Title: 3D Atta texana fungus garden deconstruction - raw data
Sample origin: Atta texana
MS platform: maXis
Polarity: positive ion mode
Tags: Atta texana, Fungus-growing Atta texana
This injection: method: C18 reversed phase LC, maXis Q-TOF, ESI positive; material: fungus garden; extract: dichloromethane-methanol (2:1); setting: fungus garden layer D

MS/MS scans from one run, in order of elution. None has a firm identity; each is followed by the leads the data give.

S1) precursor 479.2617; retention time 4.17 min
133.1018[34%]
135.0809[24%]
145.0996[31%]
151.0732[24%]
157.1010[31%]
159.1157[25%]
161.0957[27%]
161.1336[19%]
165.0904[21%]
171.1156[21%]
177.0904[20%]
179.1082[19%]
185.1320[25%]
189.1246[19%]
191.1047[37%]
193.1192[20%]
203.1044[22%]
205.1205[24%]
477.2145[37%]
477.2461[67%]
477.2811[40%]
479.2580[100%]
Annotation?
Small ions: 157.1010 C12H13+, 135.0809 C9H11O+.

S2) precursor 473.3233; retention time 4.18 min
133.1020[57%]
135.1179[41%]
145.1009[59%]
149.0956[54%] "C10H13O+"
159.1168[68%] "C12H15+"
165.0906[43%] "C10H13O2+"
173.1320[100%] "C13H17+"
175.1502[70%]
179.1423[37%] "C12H19O+"
185.1343[51%]
187.1474[62%] "C14H19+"
189.1252[38%]
191.1072[48%] "C12H15O2+"
201.1276[68%] "C14H17O+"
203.1419[49%] "C14H19O+"
205.1553[40%]
213.1289[38%]
221.1542[54%] "C14H21O2+"
437.3052[51%] "C29H41O3+ (2 H2O lost)"
439.3201[41%]
455.3152[44%] "C29H43O4+ (H2O lost)"
473.3261[77%] "C29H45O5+ precursor"
What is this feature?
Best ion formula, uncertain: C29H45O5+. This scan alone may not settle the call.

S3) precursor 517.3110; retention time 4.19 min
107.0858[61%] "C8H11+"
123.0814[52%]
133.1025[64%]
137.0977[70%]
145.1003[56%]
149.0984[64%]
153.0945[45%]
157.1002[54%] "C12H13+"
159.1149[54%]
163.1136[49%]
165.0901[49%] "C10H13O2+"
171.1178[45%]
173.0947[68%]
173.1319[48%] "C13H17+"
175.1103[48%]
185.1317[68%] "C14H17+"
189.1276[60%] "C13H17O+"
201.1272[63%] "C14H17O+"
215.1441[63%]
499.2948[66%]
515.2626[60%]
517.3109[100%] "C28H46NaO7+ precursor"
Annotation?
Best ion formula, uncertain: C28H46NaO7+. This scan alone may not settle the call.

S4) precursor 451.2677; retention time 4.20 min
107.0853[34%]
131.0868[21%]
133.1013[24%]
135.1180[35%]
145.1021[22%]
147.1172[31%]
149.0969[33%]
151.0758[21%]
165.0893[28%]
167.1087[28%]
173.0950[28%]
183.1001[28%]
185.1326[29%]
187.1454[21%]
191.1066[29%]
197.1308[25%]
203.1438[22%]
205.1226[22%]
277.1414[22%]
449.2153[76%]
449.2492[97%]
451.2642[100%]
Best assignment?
Small ions: 151.0758 C9H11O2+, 107.0853 C8H11+.

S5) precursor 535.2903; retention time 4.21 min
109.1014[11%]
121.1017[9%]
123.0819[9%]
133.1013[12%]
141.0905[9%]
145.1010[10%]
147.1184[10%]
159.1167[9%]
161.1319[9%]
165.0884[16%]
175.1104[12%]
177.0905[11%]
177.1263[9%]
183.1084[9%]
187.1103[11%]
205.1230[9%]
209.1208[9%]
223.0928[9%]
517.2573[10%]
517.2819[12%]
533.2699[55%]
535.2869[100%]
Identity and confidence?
Best ion formula, uncertain: C29H43O9+. This scan alone may not settle the call.

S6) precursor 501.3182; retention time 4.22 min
119.0878[27%]
121.1007[22%]
131.0864[30%]
133.1014[34%]
135.0803[20%] "C9H11O+"
135.1171[23%]
145.1013[24%]
147.1191[27%]
149.1328[26%] "C11H17+"
161.0951[25%] "C11H13O+"
165.0906[21%] "C10H13O2+"
171.1167[30%] "C13H15+"
173.0949[26%]
173.1327[36%] "C13H17+"
187.1108[23%] "C13H15O+"
187.1467[38%]
197.1326[21%] "C15H17+"
199.1114[26%] "C14H15O+"
201.1280[24%] "C14H17O+"
215.1417[27%]
483.3108[33%]
501.3204[100%] "C28H46NaO6+ precursor"
What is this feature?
Best ion formula, uncertain: C28H46NaO6+. This scan alone may not settle the call.

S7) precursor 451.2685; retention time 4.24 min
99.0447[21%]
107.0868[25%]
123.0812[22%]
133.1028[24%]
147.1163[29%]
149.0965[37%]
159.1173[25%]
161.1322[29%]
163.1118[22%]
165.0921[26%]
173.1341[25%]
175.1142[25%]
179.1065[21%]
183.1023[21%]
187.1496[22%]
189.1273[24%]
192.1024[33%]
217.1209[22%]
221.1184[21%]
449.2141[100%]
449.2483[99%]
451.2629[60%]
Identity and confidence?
Small ions: 163.1118 C11H15O+, 161.1322 C12H17+, 159.1173 C12H15+, 149.0965 C10H13O+, 99.0447 C5H7O2+.

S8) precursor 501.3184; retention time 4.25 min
107.0850[9%] "C8H11+"
133.1014[10%]
145.1019[9%]
147.1179[9%]
159.1178[11%]
171.1180[9%]
173.1324[16%] "C13H17+"
175.1111[7%] "C12H15O+"
175.1478[8%] "C13H19+"
177.0908[8%] "C11H13O2+"
177.1287[10%]
187.1475[10%] "C14H19+"
191.1056[7%] "C12H15O2+"
199.1122[7%] "C14H15O+"
201.1292[8%]
217.1217[7%] "C14H17O2+"
217.1579[10%] "C15H21O+"
233.1507[9%] "C13H22NaO2+"
465.3017[9%]
483.3084[26%] "C28H44NaO5+ (H2O lost)"
484.3123[10%]
501.3191[100%] "C28H46NaO6+ precursor"
Identity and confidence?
Best ion formula, uncertain: C28H46NaO6+. This scan alone may not settle the call.

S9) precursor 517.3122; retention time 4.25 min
109.1028[50%]
119.0861[50%] "C9H11+"
121.0996[58%]
135.0814[77%]
147.1172[61%]
149.0962[52%] "C10H13O+"
157.1007[64%] "C12H13+"
159.1184[76%]
161.0943[58%] "C9H14NaO+"
163.1123[55%] "C11H15O+"
165.0911[54%] "C10H13O2+"
201.1279[66%] "C14H17O+"
203.1420[55%] "C14H19O+"
205.1214[70%] "C13H17O2+"
213.1241[52%] "C13H18NaO+"
215.1452[49%]
217.1202[50%] "C12H18NaO2+"
219.1406[56%]
499.3004[60%] "C28H44NaO6+ (H2O lost)"
515.2736[63%]
515.3035[74%]
517.3141[100%] "C28H46NaO7+ precursor"
Which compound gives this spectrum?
Best ion formula, uncertain: C28H46NaO7+.

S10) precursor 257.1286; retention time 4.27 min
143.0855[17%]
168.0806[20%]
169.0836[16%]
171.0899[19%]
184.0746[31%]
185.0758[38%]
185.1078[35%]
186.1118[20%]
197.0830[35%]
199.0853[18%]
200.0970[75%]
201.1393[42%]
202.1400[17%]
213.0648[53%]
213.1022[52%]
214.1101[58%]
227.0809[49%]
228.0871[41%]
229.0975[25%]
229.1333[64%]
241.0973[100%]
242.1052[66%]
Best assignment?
Losses from the precursor: CO to 229.1333, C2H4 to 229.0975. Small ions: 143.0855 C11H11+.

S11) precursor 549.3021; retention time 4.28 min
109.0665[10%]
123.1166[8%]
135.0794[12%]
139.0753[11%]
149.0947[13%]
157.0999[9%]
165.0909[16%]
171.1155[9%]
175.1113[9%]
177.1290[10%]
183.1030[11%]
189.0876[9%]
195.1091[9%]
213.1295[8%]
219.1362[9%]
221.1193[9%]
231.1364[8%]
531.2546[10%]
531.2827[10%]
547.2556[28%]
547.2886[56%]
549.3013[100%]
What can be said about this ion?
Best ion formula, uncertain: C28H46NaO9+. Another ion of the same compound would help confirm this.

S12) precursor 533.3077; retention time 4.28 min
107.0853[36%] "C8H11+"
109.0646[27%] "C7H9O+"
121.1005[30%]
133.1022[46%]
135.1174[52%]
145.1017[29%]
149.0957[35%] "C10H13O+"
163.0771[25%]
163.1129[33%]
165.0909[38%] "C10H13O2+"
173.1302[25%]
183.1109[27%]
187.1119[35%] "C13H15O+"
191.1072[27%] "C12H15O2+"
201.1292[45%]
207.1004[29%] "C12H15O3+"
217.1212[37%] "C14H17O2+"
247.1318[27%] "C15H19O3+"
251.1242[25%] "C12H20NaO4+"
515.2615[27%]
515.2966[37%] "C28H44NaO7+ (H2O lost)"
531.2549[100%]
Best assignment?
Best ion formula, uncertain: C28H46NaO8+. This scan alone may not settle the call.

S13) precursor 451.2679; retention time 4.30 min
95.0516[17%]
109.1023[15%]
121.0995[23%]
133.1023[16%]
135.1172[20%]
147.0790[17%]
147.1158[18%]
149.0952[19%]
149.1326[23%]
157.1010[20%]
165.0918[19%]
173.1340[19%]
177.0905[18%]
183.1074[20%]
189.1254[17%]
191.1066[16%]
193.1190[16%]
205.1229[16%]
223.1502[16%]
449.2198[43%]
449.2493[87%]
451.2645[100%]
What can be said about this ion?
Small ions: 157.1010 C12H13+, 149.1326 C11H17+.

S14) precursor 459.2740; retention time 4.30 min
107.0866[81%]
121.1021[98%]
133.1006[86%]
135.1174[75%]
145.1009[63%]
147.1183[64%]
159.1164[94%] "C12H15+"
163.1117[77%] "C11H15O+"
165.0930[66%]
171.1166[75%] "C13H15+"
173.0950[92%] "C12H13O+"
173.1333[79%]
175.1111[84%] "C12H15O+"
175.1475[64%] "C13H19+"
183.1154[64%]
187.1468[69%]
191.1421[65%] "C13H19O+"
211.1118[78%] "C15H15O+"
227.1419[98%] "C16H19O+"
229.1217[85%] "C15H17O2+"
413.3044[100%]
414.3080[84%]
Best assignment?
Best ion formula, uncertain: C27H39O6+.

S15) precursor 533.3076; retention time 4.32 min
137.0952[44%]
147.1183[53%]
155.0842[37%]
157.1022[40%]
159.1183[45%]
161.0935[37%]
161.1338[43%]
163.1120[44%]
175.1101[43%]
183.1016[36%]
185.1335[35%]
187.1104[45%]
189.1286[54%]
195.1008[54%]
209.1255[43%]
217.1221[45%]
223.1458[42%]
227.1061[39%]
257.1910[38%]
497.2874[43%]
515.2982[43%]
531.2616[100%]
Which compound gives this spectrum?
Best ion formula, uncertain: C28H46NaO8+. This scan alone may not settle the call.

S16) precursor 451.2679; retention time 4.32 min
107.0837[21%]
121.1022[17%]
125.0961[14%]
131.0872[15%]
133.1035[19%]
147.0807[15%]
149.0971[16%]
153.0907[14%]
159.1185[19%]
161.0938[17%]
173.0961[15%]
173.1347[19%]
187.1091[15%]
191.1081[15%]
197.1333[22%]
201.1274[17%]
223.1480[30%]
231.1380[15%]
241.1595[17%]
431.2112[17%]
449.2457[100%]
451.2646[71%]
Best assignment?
Small ions: 125.0961 C8H13O+.

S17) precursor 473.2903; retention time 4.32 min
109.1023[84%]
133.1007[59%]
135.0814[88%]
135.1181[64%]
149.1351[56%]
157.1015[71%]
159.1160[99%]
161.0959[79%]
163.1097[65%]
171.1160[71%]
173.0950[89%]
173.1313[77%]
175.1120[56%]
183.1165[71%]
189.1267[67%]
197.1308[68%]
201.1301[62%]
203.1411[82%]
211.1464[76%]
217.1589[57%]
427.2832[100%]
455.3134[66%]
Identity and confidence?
Best ion formula, uncertain: C28H41O6+.

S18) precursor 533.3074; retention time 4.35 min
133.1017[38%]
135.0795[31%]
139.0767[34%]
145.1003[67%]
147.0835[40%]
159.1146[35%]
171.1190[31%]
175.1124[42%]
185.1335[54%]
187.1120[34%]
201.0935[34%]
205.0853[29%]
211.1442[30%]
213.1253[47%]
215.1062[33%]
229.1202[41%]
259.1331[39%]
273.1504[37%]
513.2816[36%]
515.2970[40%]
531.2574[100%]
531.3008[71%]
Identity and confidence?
Best ion formula, uncertain: C28H46NaO8+. This scan alone may not settle the call.

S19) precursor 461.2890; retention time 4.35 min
107.0848[79%] "C8H11+"
121.1014[63%]
131.0852[46%] "C10H11+"
145.1017[51%]
147.1181[100%]
157.1007[66%] "C12H13+"
159.1168[75%] "C12H15+"
161.0942[49%]
161.1313[48%]
171.1152[67%]
173.1343[64%]
175.1138[49%]
175.1470[78%] "C13H19+"
183.1156[50%]
185.1318[51%] "C14H17+"
187.1480[77%] "C14H19+"
189.1253[47%]
201.1260[51%]
207.1370[55%] "C13H19O2+"
381.2785[49%] "C26H37O2+ (CH4O4 lost)"
399.2922[46%]
459.2307[55%]
Annotation?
Best ion formula, uncertain: C27H41O6+.

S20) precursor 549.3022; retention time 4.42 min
109.1026[9%]
121.0641[7%] "C8H9O+"
121.1013[7%]
133.1014[9%]
147.1181[8%]
149.0588[7%] "C9H9O2+"
149.0968[10%] "C10H13O+"
161.1007[12%]
161.1315[7%] "C12H17+"
163.0751[9%] "C10H11O2+"
173.1314[8%] "C13H17+"
185.1295[11%]
187.1105[7%]
207.1028[10%]
231.1358[8%] "C13H20NaO2+"
249.1477[8%] "C15H21O3+"
259.1299[7%] "C14H20NaO3+"
299.1624[8%]
469.2594[7%]
531.2795[8%]
547.2868[54%]
549.3010[100%] "C28H46NaO9+ precursor"
Best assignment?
Best ion formula, uncertain: C28H46NaO9+.
Structure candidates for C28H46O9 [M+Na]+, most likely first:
  Butyrolactol A, CC(CC=CC=CCCC=CC=CCCC(C)(C)C)C(O)C(O)C(O)C(O)C(O)C1OC(=O)C(O)C1O, p=20%
  none of these, p=80%

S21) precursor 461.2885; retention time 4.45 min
109.1009[77%] "C8H13+"
121.1008[62%]
133.1008[98%]
135.0812[89%] "C9H11O+"
135.1154[76%]
143.0852[58%] "C11H11+"
147.1187[64%]
149.0955[79%] "C10H13O+"
159.1179[100%]
161.1343[77%]
171.1163[65%] "C13H15+"
173.1320[77%] "C13H17+"
175.1102[63%]
179.1062[57%] "C11H15O2+"
183.1140[75%]
187.1118[71%] "C13H15O+"
187.1488[75%] "C14H19+"
191.1046[57%]
197.1346[60%]
201.1249[61%]
413.3021[61%]
459.2385[76%]
Identity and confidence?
Best ion formula, uncertain: C27H41O6+.

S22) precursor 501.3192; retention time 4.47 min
109.1005[16%] "C8H13+"
133.1020[20%]
135.1166[17%]
145.1006[21%]
147.1175[17%]
161.1300[16%]
173.1327[58%] "C13H17+"
175.1461[21%]
185.1331[22%] "C14H17+"
187.1481[26%] "C14H19+"
189.1281[17%] "C13H17O+"
189.1630[19%] "C14H21+"
201.1268[16%] "C14H17O+"
203.1436[21%] "C14H19O+"
215.1426[17%] "C15H19O+"
221.1536[21%] "C14H21O2+"
245.1522[17%] "C16H21O2+"
437.3069[27%] "C29H41O3+ (CH2O2 + H2O lost)"
465.2972[21%] "C30H41O4+ (2 H2O lost)"
483.3096[34%] "C30H43O5+ (H2O lost)"
484.3127[16%]
501.3180[100%] "C30H45O6+ precursor"
What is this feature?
Likely formula C30H44O6 ([M+H]+, ion C30H45O6+). This scan alone may not settle the call.
